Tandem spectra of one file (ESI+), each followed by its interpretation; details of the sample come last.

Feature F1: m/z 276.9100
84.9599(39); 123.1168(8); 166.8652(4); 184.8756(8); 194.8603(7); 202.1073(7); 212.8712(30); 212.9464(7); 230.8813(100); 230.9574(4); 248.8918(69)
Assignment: Likely inorganic or metal-containing ion. Retention 6.3 min.

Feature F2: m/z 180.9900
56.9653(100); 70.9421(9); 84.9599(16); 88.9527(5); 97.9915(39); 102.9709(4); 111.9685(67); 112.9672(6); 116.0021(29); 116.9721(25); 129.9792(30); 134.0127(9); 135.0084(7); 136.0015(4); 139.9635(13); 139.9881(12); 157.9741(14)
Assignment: Likely inorganic or metal-containing ion. Retention 6.3 min.

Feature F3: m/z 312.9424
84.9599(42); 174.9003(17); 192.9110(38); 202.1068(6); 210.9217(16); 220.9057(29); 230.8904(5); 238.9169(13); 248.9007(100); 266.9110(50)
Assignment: Likely inorganic or metal-containing ion. Retention 6.3 min.

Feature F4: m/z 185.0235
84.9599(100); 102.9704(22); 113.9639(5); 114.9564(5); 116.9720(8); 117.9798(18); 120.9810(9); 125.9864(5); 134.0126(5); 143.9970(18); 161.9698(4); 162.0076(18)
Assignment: Likely calcium adduct ion: CaC5H9N2O3+. Retention 6.4 min.

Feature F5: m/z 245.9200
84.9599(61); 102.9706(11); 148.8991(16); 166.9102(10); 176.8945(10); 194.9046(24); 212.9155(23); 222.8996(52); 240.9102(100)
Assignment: Likely inorganic or metal-containing ion. Retention 6.4 min.

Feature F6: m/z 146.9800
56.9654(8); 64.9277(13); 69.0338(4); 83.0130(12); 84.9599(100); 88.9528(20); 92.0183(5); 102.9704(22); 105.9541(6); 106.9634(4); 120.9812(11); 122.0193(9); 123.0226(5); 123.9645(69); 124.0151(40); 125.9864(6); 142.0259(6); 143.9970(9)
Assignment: Likely inorganic or metal-containing ion. Retention 6.4 min.

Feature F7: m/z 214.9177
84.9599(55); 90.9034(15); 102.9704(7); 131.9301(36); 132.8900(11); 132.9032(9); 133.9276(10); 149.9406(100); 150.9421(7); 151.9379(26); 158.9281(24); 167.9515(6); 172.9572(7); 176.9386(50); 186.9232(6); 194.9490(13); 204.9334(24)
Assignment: Likely inorganic or metal-containing ion. Retention 6.4 min.

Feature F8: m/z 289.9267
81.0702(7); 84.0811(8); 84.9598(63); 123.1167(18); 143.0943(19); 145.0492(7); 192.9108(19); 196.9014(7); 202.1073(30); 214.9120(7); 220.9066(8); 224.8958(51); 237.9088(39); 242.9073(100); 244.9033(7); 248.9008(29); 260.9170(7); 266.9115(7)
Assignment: Likely inorganic or metal-containing ion. Retention 6.4 min.

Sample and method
Instrument: Q Exactive
Method: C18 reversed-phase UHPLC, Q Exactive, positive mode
Run type: blank
Dataset: EMP 500 Metabolomics
Keywords: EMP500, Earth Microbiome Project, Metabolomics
